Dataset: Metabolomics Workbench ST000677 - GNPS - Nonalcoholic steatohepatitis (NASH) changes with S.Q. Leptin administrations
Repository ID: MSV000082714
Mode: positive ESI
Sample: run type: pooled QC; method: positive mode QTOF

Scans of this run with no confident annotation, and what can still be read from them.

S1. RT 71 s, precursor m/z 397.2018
strong (>30%): 397.2017 [precursor]
medium (5-30%): 135.0798 [C9H11O+] 263.1287 [C15H19O4+] 207.1020 [C12H15O3+] 119.0852 [C9H11+] 133.0636 [C9H9O+] 107.0857 [C8H11+] 199.1109 [C14H15O+]
weak (<5%): 149.0962 [C10H13O+] 101.0237 [C4H5O3+] 171.1177 [C13H15+] 145.1001 [C11H13+] 129.0546 [C6H9O3+] 157.1005 [C12H13+]
Call: Best ion formula, uncertain: C24H29O5+. (p = 0.58).
Possible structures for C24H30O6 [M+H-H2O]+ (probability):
  0.10 Dimethyldibenzylidene sorbitol, Cc1ccc(C2OC3COC(c4ccc(C)c(C)c4)OC3C(C(O)CO)O2)cc1C
  0.03 Cc1cc(C)cc(C2OC3COC(c4cc(C)cc(C)c4)OC3C(C(O)CO)O2)c1
  0.87 something else

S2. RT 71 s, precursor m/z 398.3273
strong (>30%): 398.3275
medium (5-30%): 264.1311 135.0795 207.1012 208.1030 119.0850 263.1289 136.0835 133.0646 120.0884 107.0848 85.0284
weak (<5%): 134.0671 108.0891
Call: Best ion formula, uncertain: C23H44NO4+.

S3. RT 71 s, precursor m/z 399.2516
strong (>30%): 399.2500 [precursor]
medium (5-30%): 299.1625 [C12H28O6P+] 199.0717 [C6H16O5P+]
weak (<5%): 338.9743 119.0838 101.0961 [C6H13O+] 317.1173 265.1303 135.0808 [C9H11O+] 57.0721 256.9613 264.1290 136.0814 382.2070
Call: [M+H]+ of C18H39O7P; best candidate, uncertain: Tri(butoxyethyl)phosphate, CCCCOCCOP(=O)(OCCOCCCC)OCCOCCCC. Likely class: Organic phosphoric acids and derivatives. (p = 0.58).
Possible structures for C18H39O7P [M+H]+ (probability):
  0.67 Tri(butoxyethyl)phosphate, CCCCOCCOP(=O)(OCCOCCCC)OCCOCCCC
  0.07 tris[1-(2-methylpropoxy)ethyl] phosphate, CC(C)COC(C)OP(=O)(OC(C)OCC(C)C)OC(C)OCC(C)C
  0.26 something else

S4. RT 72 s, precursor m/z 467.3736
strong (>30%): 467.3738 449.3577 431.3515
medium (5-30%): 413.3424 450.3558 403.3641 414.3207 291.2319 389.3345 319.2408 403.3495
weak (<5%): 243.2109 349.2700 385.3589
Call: Best ion formula, uncertain: C28H51O5+.

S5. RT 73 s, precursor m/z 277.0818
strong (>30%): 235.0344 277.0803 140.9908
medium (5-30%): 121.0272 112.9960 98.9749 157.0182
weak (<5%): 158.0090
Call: Best ion formula, uncertain: C16H16ClO2+. The selected precursor is its M+2 isotope peak.

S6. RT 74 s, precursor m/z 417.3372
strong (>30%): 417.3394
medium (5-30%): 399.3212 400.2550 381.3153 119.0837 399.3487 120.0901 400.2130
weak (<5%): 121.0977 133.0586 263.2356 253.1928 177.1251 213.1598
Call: Losses from the precursor: 2 H2O to 381.3153. No confident formula. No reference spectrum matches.

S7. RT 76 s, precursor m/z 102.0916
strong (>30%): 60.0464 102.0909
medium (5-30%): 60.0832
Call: Best ion formula, uncertain: C5H12NO+. Some main peaks are unassigned, so the spectrum may be mixed.

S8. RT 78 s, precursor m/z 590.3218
strong (>30%): 590.3240 [precursor] 531.2477 [C27H41NaO7P+ (loss of C3H9N)]
weak (<5%): 104.1062 [C5H14NO+] 573.3926
Call: Likely the lipid LPC 22:6 (C30H50NO7P, [M+Na]+). (p = 0.74)

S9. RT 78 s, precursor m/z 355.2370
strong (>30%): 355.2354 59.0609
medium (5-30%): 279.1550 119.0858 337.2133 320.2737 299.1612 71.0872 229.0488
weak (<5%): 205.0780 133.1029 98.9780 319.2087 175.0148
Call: Small ions: 119.0858 C9H11+, 59.0609 C2H7N2+. No confident formula. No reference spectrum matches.

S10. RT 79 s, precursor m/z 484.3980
strong (>30%): 467.3701 [C28H51O5+ (loss of NH3)] 449.3624 [C28H49O4+ (loss of H2O + NH3)] 431.3507 [C28H47O3+ (loss of 2 H2O + NH3)] 403.3591 [C27H47O2+ (loss of CH7NO3)] 421.3683 [C27H49O3+ (loss of CH5NO2)]
medium (5-30%): 413.3376 389.3470 385.3442 [C27H45O+ (loss of CH9NO4)] 281.2460 [C18H33O2+] 407.3503 [C26H47O3+ (loss of C2H7NO2)] 184.0709 245.2321 88.1123
weak (<5%): 185.1375
Call: Best ion formula, uncertain: C28H54NO5+. (p = 0.69)

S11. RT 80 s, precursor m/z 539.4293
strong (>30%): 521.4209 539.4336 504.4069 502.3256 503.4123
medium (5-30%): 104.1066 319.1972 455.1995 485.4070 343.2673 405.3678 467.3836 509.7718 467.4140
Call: Best ion formula, uncertain: C32H59O6+. This scan alone may not settle the call.

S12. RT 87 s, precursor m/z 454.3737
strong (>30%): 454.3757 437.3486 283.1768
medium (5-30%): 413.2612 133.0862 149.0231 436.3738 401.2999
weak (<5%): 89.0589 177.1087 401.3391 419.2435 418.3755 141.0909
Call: Small ions: 133.0862 C6H13O3+, 89.0589 C4H9O2+. Possible markers: 133.0862 (polyethylene glycol unit). No confident formula. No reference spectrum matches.

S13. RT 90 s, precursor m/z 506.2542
strong (>30%): 489.2254 [C30H33O6+ (loss of NH3)]
medium (5-30%): 365.2695 105.0700 [C8H9+] 369.1678 [C22H25O5+] 249.1107 [C14H17O4+]
Call: Best ion formula, uncertain: C30H36NO6+. (p = 0.57)

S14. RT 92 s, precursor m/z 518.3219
strong (>30%): 518.3231 [precursor] 459.2497 [C21H41NaO7P+ (loss of C3H9N)]
medium (5-30%): 313.2740 [C19H37O3+] 146.9810 [C2H5NaO4P+]
weak (<5%): 104.1068 [C5H14NO+]
Call: Tentatively the lipid LPC 16:0 (C24H50NO7P, [M+Na]+). (p = 0.63)

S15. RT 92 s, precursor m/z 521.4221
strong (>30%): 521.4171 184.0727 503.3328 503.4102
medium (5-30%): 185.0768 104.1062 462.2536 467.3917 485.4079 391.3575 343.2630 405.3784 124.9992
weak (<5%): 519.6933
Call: Losses from the precursor: H2O to 503.4102. Small ions: 104.1062 C5H14NO+. Possible markers: 104.1062 (choline). No confident formula. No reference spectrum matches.

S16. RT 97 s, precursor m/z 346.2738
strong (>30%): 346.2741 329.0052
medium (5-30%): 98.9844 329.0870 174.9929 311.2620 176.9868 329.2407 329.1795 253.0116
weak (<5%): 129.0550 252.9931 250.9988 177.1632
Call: Small ions: 129.0550 C6H9O3+. No confident formula. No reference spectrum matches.

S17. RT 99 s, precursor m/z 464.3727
strong (>30%): 223.1694 [C14H23O2+] 447.3491 [C28H47O4+ (loss of NH3)] 464.3760 [precursor]
medium (5-30%): 429.3378 [C28H45O3+ (loss of H2O + NH3)] 205.1572 [C14H21O+] 411.3265 [C28H43O2+ (loss of 2 H2O + NH3)] 163.1470 [C12H19+] 187.1474 [C14H19+] 401.3434 [C27H45O2+ (loss of CH5NO2)] 393.3177 135.0834 149.0948 [C10H13O+] 167.1060 [C10H15O2+]
weak (<5%): 153.0892
Call: Ion C28H50NO4+, likely [M+NH4]+ of C28H46O4; structure open. (p = 0.77)

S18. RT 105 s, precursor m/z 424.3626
strong (>30%): 239.1488 [C10H23O6+] 424.3633 [precursor] 407.3377 [C22H47O6+ (loss of NH3)]
medium (5-30%): 133.0854 89.0598 177.1115
Call: [M+NH4]+ of C22H46O6; probably Laureth-5, CCCCCCCCCCCCOCCOCCOCCOCCOCCO or a near isomer. Likely class: Organooxygen compounds. (p = 0.78).
Possible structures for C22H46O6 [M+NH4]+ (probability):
  0.78 Laureth-5, CCCCCCCCCCCCOCCOCCOCCOCCOCCO
  0.04 CCCCCCCCCCC(C)OCCOCCOCCOCCOCCO
  0.18 something else

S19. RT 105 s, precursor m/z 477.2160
strong (>30%): 435.1703 [C19H33O7P2+ (loss of C3H6)] 477.2161 [precursor] 229.0016 [C5H11O6P2+]
medium (5-30%): 183.0407 379.1063 [C15H25O7P2+ (loss of C7H14)] 165.0304 [C5H10O4P+]
weak (<5%): 117.0093
Call: Best ion formula, uncertain: C22H39O7P2+. Likely class: Benzene and substituted derivatives. (p = 0.74)

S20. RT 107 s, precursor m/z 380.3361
strong (>30%): 195.1229 [C8H19O5+] 363.3115 [C20H43O5+ (loss of NH3)] 380.3366 [precursor]
medium (5-30%): 133.0858 89.0601 102.1280 177.1124
weak (<5%): 151.0961 [C6H15O4+]
Call: [M+NH4]+ of C20H42O5; probably 3,6,9,12-Tetraoxatetracosan-1-ol, CCCCCCCCCCCCOCCOCCOCCOCCO or a near isomer. Likely class: Organooxygen compounds. (p = 0.79).
Possible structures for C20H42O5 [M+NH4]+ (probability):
  0.79 3,6,9,12-Tetraoxatetracosan-1-ol, CCCCCCCCCCCCOCCOCCOCCOCCO
  0.04 2-[2-[2-[2-(3-methylundecoxy)ethoxy]ethoxy]ethoxy]ethanol, CCCCCCCCC(C)CCOCCOCCOCCOCCO
  0.17 something else

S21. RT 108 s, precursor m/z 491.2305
strong (>30%): 435.1711 [C19H33O7P2+ (loss of C4H8)] 229.0023 [C5H11O6P2+] 491.2351 [precursor]
medium (5-30%): 183.0412 379.1082 [C15H25O7P2+] 165.0320 [C5H10O4P+]
Call: Best ion formula, uncertain: C23H41O7P2+. Likely class: Benzene and substituted derivatives. (p = 0.59)

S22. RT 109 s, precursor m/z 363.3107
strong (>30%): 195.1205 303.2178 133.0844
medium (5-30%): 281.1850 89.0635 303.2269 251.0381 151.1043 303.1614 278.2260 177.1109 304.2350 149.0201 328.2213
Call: The ion is C20H43O5+. This scan alone may not settle the call.

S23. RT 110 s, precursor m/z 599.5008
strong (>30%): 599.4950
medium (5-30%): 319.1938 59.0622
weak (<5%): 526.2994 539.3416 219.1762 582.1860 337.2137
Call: Best ion formula, uncertain: C34H67N2O6+. Another ion of the same compound would help confirm this.

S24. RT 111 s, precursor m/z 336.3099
strong (>30%): 151.0959 [C6H15O4+] 319.2828 [C18H39O4+ (loss of NH3)] 336.3127 [precursor]
medium (5-30%): 89.0606 133.0847
Call: [M+NH4]+ of C18H38O4; a weak lead is Triethylene Glycol Monododecyl Ether, CCCCCCCCCCCCOCCOCCOCCO or something close to it. Likely class: Organooxygen compounds. (p = 0.69).
Possible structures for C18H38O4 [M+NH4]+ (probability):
  0.69 Triethylene Glycol Monododecyl Ether, CCCCCCCCCCCCOCCOCCOCCO
  0.06 2-[2-[2-(10-methylundecoxy)ethoxy]ethoxy]ethanol, CC(C)CCCCCCCCCOCCOCCOCCO
  0.05 2-[2-[2-(3-methylundecoxy)ethoxy]ethoxy]ethanol, CCCCCCCCC(C)CCOCCOCCOCCO
  0.04 2-[2-[2-(9-methylundecoxy)ethoxy]ethoxy]ethanol, CCC(C)CCCCCCCCOCCOCCOCCO
  0.03 2-[2-[2-(5-methylundecoxy)ethoxy]ethoxy]ethanol, CCCCCCC(C)CCCCOCCOCCOCCO
  0.13 something else

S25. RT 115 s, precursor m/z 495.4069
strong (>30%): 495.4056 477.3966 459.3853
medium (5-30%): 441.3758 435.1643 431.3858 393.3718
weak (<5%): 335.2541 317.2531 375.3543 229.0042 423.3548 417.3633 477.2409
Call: The ion is C30H55O5+. This scan alone may not settle the call.

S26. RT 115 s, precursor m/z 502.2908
strong (>30%): 443.2523 459.2486 [C21H41NaO7P+ (loss of C2H5N)]
medium (5-30%): 441.2383 [C21H39NaO6P+ (loss of C2H7NO)] 104.1073 [C5H14NO+] 339.2907 [C21H39O3+] 485.2863
Call: Likely the lipid LPE 18:1 (C23H46NO7P, [M+Na]+). (p = 0.78)

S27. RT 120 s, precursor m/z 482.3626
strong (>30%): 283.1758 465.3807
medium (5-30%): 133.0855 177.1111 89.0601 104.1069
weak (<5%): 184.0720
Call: Best ion formula, uncertain: C24H53NO6P+.

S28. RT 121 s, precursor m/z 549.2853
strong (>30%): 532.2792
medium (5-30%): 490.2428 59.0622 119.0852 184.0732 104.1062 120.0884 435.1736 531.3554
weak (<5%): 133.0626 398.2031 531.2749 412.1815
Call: Small ions: 119.0852 C9H11+, 104.1062 C5H14NO+. Tentative formulas, best first: C28H41N2O9+ 0.13. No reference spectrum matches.

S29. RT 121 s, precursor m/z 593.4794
strong (>30%): 593.4752 [precursor] 575.4666 [C36H63O5+ (loss of H2O)]
medium (5-30%): 557.4536 [C36H61O4+ (loss of 2 H2O)] 558.4612 [C36H62O4+•] 533.3398 576.4681 277.2159 [C18H29O2+] 403.3633 539.4525 279.2280 558.4847 435.3487 [C27H47O4+] 389.3372
weak (<5%): 557.4745
Call: The ion is C36H65O6+. This scan alone may not settle the call. (p = 0.92)
